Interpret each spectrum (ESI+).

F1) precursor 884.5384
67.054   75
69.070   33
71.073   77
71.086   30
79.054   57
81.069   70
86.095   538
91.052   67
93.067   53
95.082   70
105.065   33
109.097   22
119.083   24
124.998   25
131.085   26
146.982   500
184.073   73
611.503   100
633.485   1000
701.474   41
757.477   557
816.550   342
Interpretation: Small ions: 81.069 C6H9+, 79.054 C6H7+, 67.054 C5H7+. Retention 19.9 min.

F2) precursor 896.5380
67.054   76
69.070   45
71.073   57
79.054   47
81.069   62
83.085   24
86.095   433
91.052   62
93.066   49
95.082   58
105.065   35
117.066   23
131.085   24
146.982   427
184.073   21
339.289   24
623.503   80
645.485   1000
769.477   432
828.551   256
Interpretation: Tentative composition C49H80NNaO10P+. This ion alone may not settle the call. (p = 0.51). Retention 19.9 min.
Annotated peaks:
  67.054 = C5H7+
  69.070 = C5H9+
  79.054 = C6H7+
  81.069 = C6H9+
  86.095 = C5H12N+
  146.982 = C2H5NaO4P+
  645.485 = C43H65O4+

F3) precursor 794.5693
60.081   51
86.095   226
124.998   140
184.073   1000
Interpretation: Tentative composition C45H81NO8P+. (p = 0.62). Retention 19.9 min.
Annotated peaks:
  60.081 = C3H10N+
  86.095 = C5H12N+
  184.073 = C5H15NO4P+

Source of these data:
Organism or sample type: Caenorhabditis elegans
Acquired on: Q Exactive HF
Run details: genotype: cest-33 mutant; material: spent medium (exo-metabolome); method: positive ion mode
Dataset: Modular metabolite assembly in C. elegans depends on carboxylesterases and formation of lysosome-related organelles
